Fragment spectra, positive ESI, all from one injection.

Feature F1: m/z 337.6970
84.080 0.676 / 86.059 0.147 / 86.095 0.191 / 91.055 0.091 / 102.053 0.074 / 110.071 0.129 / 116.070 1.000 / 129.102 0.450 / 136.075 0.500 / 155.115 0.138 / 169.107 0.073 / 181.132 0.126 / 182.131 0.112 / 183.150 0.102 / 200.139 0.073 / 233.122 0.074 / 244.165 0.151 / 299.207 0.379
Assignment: Fragments with one fitting formula: 116.070 C5H10NO2+, 91.055 C7H7+, 86.095 C5H12N+, 86.059 C4H8NO+, 84.080 C5H10N+. Possible markers: 86.095 (leucine or isoleucine immonium), 84.080 (lysine or pipecolate immonium). Elutes at 2.3 min.

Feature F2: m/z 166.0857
84.959 0.183 / 93.070 0.054 (C7H9+ (C2H3NO2 lost)) / 103.050 0.083 / 112.963 0.049 / 120.081 1.000 / 121.078 0.085 / 123.047 0.074 / 125.985 0.049 / 131.048 0.056 (C9H7O+ (H2O + NH3 lost)) / 143.984 0.049 / 166.084 0.210 (C9H12NO2+ precursor)
Assignment: Tentatively Phenylalanine, NC(Cc1ccccc1)C(=O)O (C9H11NO2, [M+H]+). Estimated probability 0.64. Elutes at 5.0 min.
Candidates for C9H11NO2 [M+H]+, with the chance of each: 0.64 Phenylalanine, NC(Cc1ccccc1)C(=O)O; 0.36 not listed

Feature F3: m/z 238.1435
93.068 0.034 / 100.989 0.038 / 118.072 0.032 / 119.049 0.042 (C8H7O+ (C5H13NO2 lost)) / 125.082 0.075 / 136.115 0.194 / 137.093 0.037 / 137.115 0.026 / 138.101 0.038 / 148.075 0.095 (C9H10NO+ (C4H10O2 lost)) / 151.098 0.042 / 171.990 0.020 / 177.006 0.031 / 178.122 1.000 (C11H16NO+ (C2H4O2 lost)) / 179.125 0.111 / 215.011 0.040 / 238.145 0.815 (C13H20NO3+ precursor)
Assignment: C13H20NO3+; most likely C13H19NO3 as [M+H]+. No structure assigned. This scan alone may not settle the call. Estimated probability 0.83. Elutes at 3.4 min.

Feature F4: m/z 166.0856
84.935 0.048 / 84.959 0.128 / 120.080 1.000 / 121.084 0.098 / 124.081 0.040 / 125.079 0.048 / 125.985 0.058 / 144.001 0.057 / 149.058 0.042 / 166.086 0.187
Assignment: Likely Phenylalanine, NC(Cc1ccccc1)C(=O)O (C9H11NO2, [M+H]+). This scan alone may not settle the call. Estimated probability 0.72. Elutes at 5.1 min.
Candidates for C9H11NO2 [M+H]+, with the chance of each: 0.72 Phenylalanine, NC(Cc1ccccc1)C(=O)O; 0.28 not listed

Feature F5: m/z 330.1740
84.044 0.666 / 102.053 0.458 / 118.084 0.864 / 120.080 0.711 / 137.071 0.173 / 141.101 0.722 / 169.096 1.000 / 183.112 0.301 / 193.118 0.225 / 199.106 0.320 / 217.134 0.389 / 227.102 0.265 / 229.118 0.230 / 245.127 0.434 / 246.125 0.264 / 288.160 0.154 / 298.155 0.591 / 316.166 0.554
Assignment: Fragments with one fitting formula: 84.044 C4H6NO+. Possible markers: 84.044 (glutamate or glutamine fragment). Elutes at 2.6 min.

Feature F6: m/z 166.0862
79.053 0.051 (C6H7+ (C3H5NO2 lost)) / 84.959 0.117 / 107.048 0.032 / 120.080 1.000 / 125.987 0.032 / 131.047 0.058 / 132.046 0.043 / 149.077 0.043 / 166.087 0.181 (C9H12NO2+ precursor)
Assignment: Tentatively Phenylalanine, NC(Cc1ccccc1)C(=O)O (C9H11NO2, [M+H]+). Class: Carboxylic acids and derivatives. Estimated probability 0.66. Elutes at 5.2 min.
Candidates for C9H11NO2 [M+H]+, with the chance of each: 0.66 Phenylalanine, NC(Cc1ccccc1)C(=O)O; 0.34 not listed

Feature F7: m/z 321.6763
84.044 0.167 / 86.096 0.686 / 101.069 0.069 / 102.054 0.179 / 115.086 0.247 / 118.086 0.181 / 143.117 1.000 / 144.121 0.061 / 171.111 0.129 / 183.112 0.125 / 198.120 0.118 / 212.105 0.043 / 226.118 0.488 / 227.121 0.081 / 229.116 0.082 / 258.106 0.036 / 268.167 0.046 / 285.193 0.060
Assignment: Fragments with one fitting formula: 118.086 C5H12NO2+, 115.086 C5H11N2O+, 102.054 C4H8NO2+, 86.096 C5H12N+. Possible markers: 86.096 (leucine or isoleucine immonium). Elutes at 2.4 min.

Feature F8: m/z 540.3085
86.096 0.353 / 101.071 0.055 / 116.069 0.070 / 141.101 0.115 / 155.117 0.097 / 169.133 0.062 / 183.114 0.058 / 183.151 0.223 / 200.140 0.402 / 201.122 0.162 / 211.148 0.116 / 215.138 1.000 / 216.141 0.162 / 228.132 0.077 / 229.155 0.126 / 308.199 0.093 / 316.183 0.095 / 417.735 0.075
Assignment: Fragments with one fitting formula: 116.069 C5H10NO2+, 101.071 C4H9N2O+, 86.096 C5H12N+. Possible markers: 86.096 (leucine or isoleucine immonium). Elutes at 2.7 min.

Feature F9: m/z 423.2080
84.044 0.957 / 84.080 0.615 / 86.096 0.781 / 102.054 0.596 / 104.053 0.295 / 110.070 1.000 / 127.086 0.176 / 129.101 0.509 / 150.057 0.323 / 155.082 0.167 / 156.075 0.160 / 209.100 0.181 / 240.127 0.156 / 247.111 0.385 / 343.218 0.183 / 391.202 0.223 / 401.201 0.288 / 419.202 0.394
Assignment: Fragments with one fitting formula: 102.054 C4H8NO2+, 86.096 C5H12N+, 84.080 C5H10N+, 84.044 C4H6NO+. Possible markers: 86.096 (leucine or isoleucine immonium), 84.080 (lysine or pipecolate immonium), 84.044 (glutamate or glutamine fragment). Elutes at 2.1 min.

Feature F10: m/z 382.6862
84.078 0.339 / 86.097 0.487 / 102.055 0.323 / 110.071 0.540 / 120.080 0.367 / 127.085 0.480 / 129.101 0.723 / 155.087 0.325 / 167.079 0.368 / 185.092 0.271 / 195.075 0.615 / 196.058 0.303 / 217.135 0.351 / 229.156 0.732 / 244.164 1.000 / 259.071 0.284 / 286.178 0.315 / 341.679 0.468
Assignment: Fragments with one fitting formula: 102.055 C4H8NO2+, 86.097 C5H12N+. Possible markers: 86.097 (leucine or isoleucine immonium). Elutes at 2.2 min.

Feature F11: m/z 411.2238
84.044 0.536 (C4H6NO+) / 86.096 0.152 (C5H12N+) / 116.073 0.183 / 155.082 0.174 (C7H11N2O2+) / 167.081 0.442 (C8H11N2O2+) / 169.133 1.000 (C9H17N2O+) / 195.078 0.419 (C12H9N3+•) / 197.129 0.289 (C10H17N2O2+) / 213.087 0.549 (C9H13N2O4+ (C10H18N2O2 lost)) / 215.139 0.877 (C10H19N2O3+ (C9H12N2O3 lost)) / 241.079 0.220 / 272.159 0.471 (C12H22N3O4+ (C7H9NO2 lost)) / 310.214 0.145 / 338.134 0.226 (C15H20N3O6+ (C4H11N lost)) / 367.233 0.569 (C18H31N4O4+ (CO2 lost)) / 368.238 0.196 / 385.242 0.157 / 409.208 0.350
Assignment: C19H31N4O6+; most likely C19H30N4O6 as [M+H]+. No structure assigned. This scan alone may not settle the call. Estimated probability 0.73. Elutes at 2.7 min.

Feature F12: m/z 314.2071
84.043 0.037 / 86.095 0.143 (C5H12N+) / 87.102 0.027 / 98.095 0.121 (C6H12N+) / 102.054 0.031 / 112.110 0.206 / 116.071 0.028 / 132.101 0.063 (C6H14NO2+ (C9H14N2O2 lost)) / 141.139 0.045 (C8H17N2+ (C7H11NO4 lost)) / 155.117 0.333 (C8H15N2O+ (C7H13NO3 lost)) / 169.131 0.193 / 186.124 0.072 (C8H16N3O2+ (C7H12O2 lost)) / 197.127 0.338 (C10H17N2O2+ (C5H11NO2 lost)) / 198.129 0.046 / 201.123 1.000 (C9H17N2O3+ (C6H11NO lost)) / 202.126 0.143 / 284.125 0.061 / 314.205 0.159 (C15H28N3O4+ precursor)
Assignment: Composition C15H28N3O4+; not identified further. Class: Carboxylic acids and derivatives. This scan alone may not settle the call. Estimated probability 0.96. Elutes at 2.4 min.

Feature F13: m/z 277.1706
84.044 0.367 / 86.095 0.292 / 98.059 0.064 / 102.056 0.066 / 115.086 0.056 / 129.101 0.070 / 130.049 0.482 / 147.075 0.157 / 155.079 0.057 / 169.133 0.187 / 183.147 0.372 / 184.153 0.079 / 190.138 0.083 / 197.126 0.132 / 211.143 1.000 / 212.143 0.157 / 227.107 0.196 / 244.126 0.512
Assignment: Fragments with one fitting formula: 86.095 C5H12N+, 84.044 C4H6NO+. Possible markers: 86.095 (leucine or isoleucine immonium), 84.044 (glutamate or glutamine fragment). Elutes at 2.4 min.

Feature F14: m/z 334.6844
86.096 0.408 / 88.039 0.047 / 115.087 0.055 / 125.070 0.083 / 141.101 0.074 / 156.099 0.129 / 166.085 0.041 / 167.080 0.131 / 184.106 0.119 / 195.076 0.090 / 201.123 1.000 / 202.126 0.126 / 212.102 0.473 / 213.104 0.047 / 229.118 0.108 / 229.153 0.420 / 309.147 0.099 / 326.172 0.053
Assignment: Fragments with one fitting formula: 115.087 C5H11N2O+, 86.096 C5H12N+. Possible markers: 86.096 (leucine or isoleucine immonium). Elutes at 2.6 min.

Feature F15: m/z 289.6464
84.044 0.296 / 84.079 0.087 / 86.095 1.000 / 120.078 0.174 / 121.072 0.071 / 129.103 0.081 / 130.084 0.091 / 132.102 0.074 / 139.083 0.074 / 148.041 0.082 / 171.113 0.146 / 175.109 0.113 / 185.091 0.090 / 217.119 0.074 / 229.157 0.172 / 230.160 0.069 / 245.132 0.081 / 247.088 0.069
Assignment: Fragments with one fitting formula: 86.095 C5H12N+. Possible markers: 86.095 (leucine or isoleucine immonium). Elutes at 2.1 min.

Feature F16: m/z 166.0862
84.959 0.161 / 103.053 0.073 (C8H7+ (CH5NO2 lost)) / 107.045 0.067 / 116.932 0.048 / 120.080 1.000 / 121.081 0.107 / 122.092 0.043 / 131.055 0.050 / 137.061 0.025
Assignment: Tentatively Phenylalanine, NC(Cc1ccccc1)C(=O)O (C9H11NO2, [M+H]+). Estimated probability 0.64. Elutes at 5.2 min.
Candidates for C9H11NO2 [M+H]+, with the chance of each: 0.64 Phenylalanine, NC(Cc1ccccc1)C(=O)O; 0.36 not listed

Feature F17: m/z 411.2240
84.044 0.665 (C4H6NO+) / 86.096 0.228 (C5H12N+) / 102.055 0.224 (C4H8NO2+) / 127.086 0.229 (C6H11N2O+) / 155.081 0.232 (C7H11N2O2+) / 167.082 0.313 (C8H11N2O2+) / 169.134 1.000 (C9H17N2O+) / 170.137 0.103 / 195.077 0.307 (C9H11N2O3+) / 197.129 0.360 (C10H17N2O2+) / 213.088 0.408 (C9H13N2O4+ (C10H18N2O2 lost)) / 215.138 0.743 (C10H19N2O3+ (C9H12N2O3 lost)) / 241.082 0.345 (C10H13N2O5+ (C9H18N2O lost)) / 272.159 0.295 (C12H22N3O4+ (C7H9NO2 lost)) / 310.214 0.123 / 338.135 0.181 (C15H20N3O6+ (C4H11N lost)) / 367.234 0.428 (C18H31N4O4+ (CO2 lost)) / 409.205 0.164
Assignment: C19H31N4O6+; most likely C19H30N4O6 as [M+H]+. No structure assigned. This scan alone may not settle the call. Estimated probability 0.72. Elutes at 2.7 min.

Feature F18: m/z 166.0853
84.959 0.191 / 93.068 0.047 (C7H9+ (C2H3NO2 lost)) / 103.054 0.049 (C8H7+ (CH5NO2 lost)) / 120.080 1.000 / 121.081 0.047 / 121.991 0.025 / 125.987 0.041 / 131.050 0.045 / 143.939 0.060 / 143.999 0.068 / 149.050 0.093 / 149.111 0.066 / 162.073 0.056
Assignment: Likely Phenylalanine, NC(Cc1ccccc1)C(=O)O (C9H11NO2, [M+H]+). This scan alone may not settle the call. Estimated probability 0.76. Elutes at 5.0 min.
Candidates for C9H11NO2 [M+H]+, with the chance of each: 0.76 Phenylalanine, NC(Cc1ccccc1)C(=O)O; 0.24 not listed

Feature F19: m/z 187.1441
83.867 0.043 / 84.081 0.903 (C5H10N+ (C4H9NO2 lost)) / 86.097 1.000 (C5H12N+ (C4H7NO2 lost)) / 96.088 0.074 / 101.105 0.117 / 115.104 0.140 / 118.945 0.086 / 129.101 0.553 / 130.088 0.148 / 132.100 0.171 (C6H14NO2+ (C3H5N lost)) / 141.063 0.047 / 147.111 0.210 / 158.059 0.074 / 163.938 0.086 / 177.003 0.121 / 187.147 0.156
Assignment: Composition C9H19N2O2+; not identified further. This scan alone may not settle the call. Estimated probability 0.94. Elutes at 2.1 min.

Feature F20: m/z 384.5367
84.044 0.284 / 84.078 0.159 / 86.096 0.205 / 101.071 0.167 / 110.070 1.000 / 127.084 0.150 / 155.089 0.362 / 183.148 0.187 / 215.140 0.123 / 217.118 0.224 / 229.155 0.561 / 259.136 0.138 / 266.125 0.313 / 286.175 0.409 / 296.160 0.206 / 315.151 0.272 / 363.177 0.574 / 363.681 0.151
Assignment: Fragments with one fitting formula: 101.071 C4H9N2O+, 86.096 C5H12N+, 84.044 C4H6NO+. Possible markers: 86.096 (leucine or isoleucine immonium), 84.044 (glutamate or glutamine fragment). Elutes at 2.1 min.

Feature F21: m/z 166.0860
84.960 0.406 / 97.074 0.078 / 102.973 0.106 / 103.055 0.138 / 105.045 0.067 / 117.058 0.046 / 120.079 1.000 / 121.084 0.085 / 136.099 0.081 / 143.991 0.085 / 149.059 0.145 (C9H9O2+ (NH3 lost)) / 166.087 0.343 (C9H12NO2+ precursor)
Assignment: Tentatively Phenylalanine, NC(Cc1ccccc1)C(=O)O (C9H11NO2, [M+H]+). Estimated probability 0.64. Elutes at 5.0 min.
Candidates for C9H11NO2 [M+H]+, with the chance of each: 0.64 Phenylalanine, NC(Cc1ccccc1)C(=O)O; 0.36 not listed

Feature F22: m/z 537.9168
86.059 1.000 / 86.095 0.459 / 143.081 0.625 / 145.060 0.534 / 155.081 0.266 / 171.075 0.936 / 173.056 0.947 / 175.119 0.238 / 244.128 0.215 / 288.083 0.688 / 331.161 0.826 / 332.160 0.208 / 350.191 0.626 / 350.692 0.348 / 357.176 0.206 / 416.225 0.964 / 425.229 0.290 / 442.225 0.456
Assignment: Fragments with one fitting formula: 145.060 C5H9N2O3+, 86.095 C5H12N+, 86.059 C4H8NO+. Possible markers: 86.095 (leucine or isoleucine immonium). Elutes at 2.0 min.

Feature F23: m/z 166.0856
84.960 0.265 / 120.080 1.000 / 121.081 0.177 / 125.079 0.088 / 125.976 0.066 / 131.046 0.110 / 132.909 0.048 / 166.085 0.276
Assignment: Likely Phenylalanine, NC(Cc1ccccc1)C(=O)O (C9H11NO2, [M+H]+). This scan alone may not settle the call. Estimated probability 0.75. Elutes at 5.0 min.
Candidates for C9H11NO2 [M+H]+, with the chance of each: 0.75 Phenylalanine, NC(Cc1ccccc1)C(=O)O; 0.25 not listed

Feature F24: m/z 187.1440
81.091 0.039 / 84.080 0.878 (C5H10N+ (C4H9NO2 lost)) / 85.083 0.033 / 86.096 1.000 (C5H12N+ (C4H7NO2 lost)) / 87.096 0.029 / 95.998 0.027 / 101.106 0.035 / 102.090 0.022 / 112.076 0.024 / 126.127 0.027 / 129.103 0.156 / 130.106 0.042 / 132.104 0.094 / 133.098 0.043 (C5H13N2O2+ (C4H6 lost)) / 140.143 0.026 / 147.114 0.044 / 182.168 0.034 / 187.143 0.118 (C9H19N2O2+ precursor)
Assignment: C9H19N2O2+; most likely C9H18N2O2 as [M+H]+. No structure assigned. Class: Carboxylic acids and derivatives. Estimated probability 0.82. Elutes at 2.3 min.

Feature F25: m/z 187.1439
84.080 0.698 (C5H10N+ (C4H9NO2 lost)) / 85.085 0.074 / 86.062 0.021 / 86.096 1.000 (C5H12N+ (C4H7NO2 lost)) / 94.069 0.021 / 98.977 0.014 / 101.107 0.129 (C5H13N2+ (C4H6O2 lost)) / 102.112 0.021 / 115.096 0.018 / 129.102 0.327 / 130.084 0.032 / 132.101 0.067 (C6H14NO2+ (C3H5N lost)) / 147.111 0.158 (C6H15N2O2+ (C3H4 lost)) / 148.108 0.018 / 157.095 0.017 / 180.139 0.021 / 181.141 0.014 / 187.148 0.076
Assignment: C9H19N2O2+; most likely C9H18N2O2 as [M+H]+. No structure assigned. Class: Carboxylic acids and derivatives. Estimated probability 0.82. Elutes at 2.2 min.

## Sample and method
Study organism: Homo sapiens
Mass spectrometer: maXis
Study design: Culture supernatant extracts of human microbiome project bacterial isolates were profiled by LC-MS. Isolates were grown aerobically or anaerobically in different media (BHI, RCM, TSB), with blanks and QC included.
Sample: material: culture supernatant; extract: SPE, 100% methanol elution; strain: Escherichia coli MS 145-7; medium: brain heart infusion broth; method: C18 reverse phase, positive ESI, maXis Impact HD; setting: aerobic
Data set: HMP cultures full set
Tags: bacteria, cultures, gut
Accession: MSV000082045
